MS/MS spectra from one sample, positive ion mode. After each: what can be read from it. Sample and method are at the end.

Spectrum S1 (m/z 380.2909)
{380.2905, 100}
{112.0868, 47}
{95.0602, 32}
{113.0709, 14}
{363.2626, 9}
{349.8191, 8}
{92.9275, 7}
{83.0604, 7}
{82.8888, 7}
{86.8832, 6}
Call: Best ion formula, uncertain: C21H38N3O3+. Eluted at 3.5 min.
Chance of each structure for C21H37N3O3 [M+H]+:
- O=C(O)CCCCCCCCCCCCCCC(=O)NCCc1cnc[nH]1 (in silico) 0.12
- CCCCCCCCCCOC(=O)CCCCC(=O)NCCc1cnc[nH]1 (in silico) 0.03
- not listed 0.85
Peaks:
- 380.2905 C21H38N3O3+ (precursor)
- 113.0709 C5H9N2O+
- 112.0868 C5H10N3+
- 95.0602 C5H7N2+
- 83.0604 C4H7N2+

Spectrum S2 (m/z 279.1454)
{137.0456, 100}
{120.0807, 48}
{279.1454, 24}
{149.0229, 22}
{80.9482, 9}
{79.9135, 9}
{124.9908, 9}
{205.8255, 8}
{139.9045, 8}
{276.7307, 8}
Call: By mass alone: 137.0456 C5H5N4O+, 120.0807 C8H10N+. Possible markers: 120.0807 (phenylalanine immonium). Eluted at 3.5 min.

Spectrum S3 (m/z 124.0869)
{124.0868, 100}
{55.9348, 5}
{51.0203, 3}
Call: Best ion formula, uncertain: C6H10N3+. A better scan would help confirm this. Eluted at 3.5 min.

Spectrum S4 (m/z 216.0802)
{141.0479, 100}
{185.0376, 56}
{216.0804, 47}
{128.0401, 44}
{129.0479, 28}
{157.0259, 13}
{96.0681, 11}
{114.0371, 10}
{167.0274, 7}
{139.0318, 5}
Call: [M+H]+ of C8H13N3O2S; best candidate, uncertain: Ovothiol B, CNC(Cc1c(S)ncn1C)C(=O)O. Likely class: Carboxylic acids and derivatives. Eluted at 3.5 min.
Chance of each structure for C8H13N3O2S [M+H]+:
- Ovothiol B, CNC(Cc1c(S)ncn1C)C(=O)O 0.56
- not listed 0.44
Peaks:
- 216.0804 C8H14N3O2S+ (precursor)
- 185.0376 C7H9N2O2S+ (loss of CH5N)
- 167.0274 C7H7N2OS+ (loss of CH7NO)
- 141.0479 C6H9N2S+ (loss of C2H5NO2)
- 139.0318 C6H7N2S+ (loss of C2H7NO2)
- 129.0479 C5H9N2S+ (loss of C3H5NO2)
- 114.0371 C5H8NS+ (loss of C3H6N2O2)

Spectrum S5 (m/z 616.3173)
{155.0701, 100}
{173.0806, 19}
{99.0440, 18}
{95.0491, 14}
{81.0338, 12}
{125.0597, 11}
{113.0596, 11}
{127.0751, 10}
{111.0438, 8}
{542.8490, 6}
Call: C26H50NO15+; most likely C26H46O15 as [M+NH4]+. No structure assigned. Eluted at 3.5 min.
Peaks:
- 173.0806 C8H13O4+
- 155.0701 C8H11O3+
- 127.0751 C7H11O2+
- 125.0597 C7H9O2+
- 113.0596 C6H9O2+
- 111.0438 C6H7O2+
- 99.0440 C5H7O2+
- 95.0491 C6H7O+
- 81.0338 C5H5O+

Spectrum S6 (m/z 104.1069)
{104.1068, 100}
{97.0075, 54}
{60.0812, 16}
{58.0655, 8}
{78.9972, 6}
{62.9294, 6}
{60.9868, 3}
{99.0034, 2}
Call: Ion formula C5H14NO+; adduct and structure open. Eluted at 3.6 min.

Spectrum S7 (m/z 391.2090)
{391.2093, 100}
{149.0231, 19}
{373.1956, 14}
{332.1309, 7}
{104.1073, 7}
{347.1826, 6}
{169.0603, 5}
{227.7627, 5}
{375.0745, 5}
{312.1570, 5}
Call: Best ion formula, uncertain: C20H32NaO6+. Eluted at 3.6 min.

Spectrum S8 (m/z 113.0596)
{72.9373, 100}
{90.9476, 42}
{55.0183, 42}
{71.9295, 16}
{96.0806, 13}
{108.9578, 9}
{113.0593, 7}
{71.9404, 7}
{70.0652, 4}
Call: Ion formula C6H9O2+; adduct and structure open. A better scan would help confirm this. Much of the strong signal is not assigned to this ion. Eluted at 3.6 min.

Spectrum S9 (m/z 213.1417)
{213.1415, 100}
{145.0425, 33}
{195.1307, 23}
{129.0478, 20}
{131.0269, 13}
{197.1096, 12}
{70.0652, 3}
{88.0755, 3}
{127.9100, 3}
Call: Mass differences fit H2O to 195.1307. By mass alone: 70.0652 C4H8N+. Eluted at 3.6 min.

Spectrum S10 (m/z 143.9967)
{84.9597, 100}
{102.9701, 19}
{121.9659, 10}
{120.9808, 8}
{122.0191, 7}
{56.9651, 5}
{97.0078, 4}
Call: Reads as inorganic or metal-containing ion. Eluted at 3.6 min.

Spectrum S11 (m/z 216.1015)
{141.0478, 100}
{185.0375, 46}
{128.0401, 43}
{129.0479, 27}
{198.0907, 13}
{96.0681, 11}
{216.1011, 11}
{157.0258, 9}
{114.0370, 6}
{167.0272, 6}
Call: Ion formula C13H14NO2+; adduct and structure open. A better scan would help confirm this. Much of the strong signal is not assigned to this ion. Eluted at 3.7 min.

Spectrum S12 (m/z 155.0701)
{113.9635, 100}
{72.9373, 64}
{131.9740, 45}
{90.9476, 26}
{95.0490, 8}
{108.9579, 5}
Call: Ion formula C8H11O3+; adduct and structure open. Much of the strong signal is not assigned to this ion. Eluted at 3.7 min.

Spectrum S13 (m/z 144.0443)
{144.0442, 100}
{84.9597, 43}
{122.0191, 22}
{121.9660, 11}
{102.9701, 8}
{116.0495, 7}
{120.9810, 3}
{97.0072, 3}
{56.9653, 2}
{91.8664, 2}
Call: Ion formula C9H6NO+; adduct and structure open. This ion alone may not settle the call. Eluted at 3.8 min.

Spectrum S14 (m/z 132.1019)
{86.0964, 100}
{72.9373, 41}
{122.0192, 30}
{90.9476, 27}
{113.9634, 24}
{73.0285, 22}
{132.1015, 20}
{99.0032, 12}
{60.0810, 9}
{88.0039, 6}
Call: [M+H]+ of C6H13NO2; a weak lead is Leucine, CC(C)CC(N)C(=O)O or something close to it. Eluted at 3.8 min.

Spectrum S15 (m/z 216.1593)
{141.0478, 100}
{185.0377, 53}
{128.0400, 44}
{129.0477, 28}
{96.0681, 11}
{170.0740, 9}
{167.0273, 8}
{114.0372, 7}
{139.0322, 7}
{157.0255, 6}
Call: Ion formula C11H22NO3+; adduct and structure open. A better scan would help confirm this. Much of the strong signal is not assigned to this ion. Eluted at 3.8 min.

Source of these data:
Source given for the study: environmental samples
Mass spectrometer: Q Exactive
Study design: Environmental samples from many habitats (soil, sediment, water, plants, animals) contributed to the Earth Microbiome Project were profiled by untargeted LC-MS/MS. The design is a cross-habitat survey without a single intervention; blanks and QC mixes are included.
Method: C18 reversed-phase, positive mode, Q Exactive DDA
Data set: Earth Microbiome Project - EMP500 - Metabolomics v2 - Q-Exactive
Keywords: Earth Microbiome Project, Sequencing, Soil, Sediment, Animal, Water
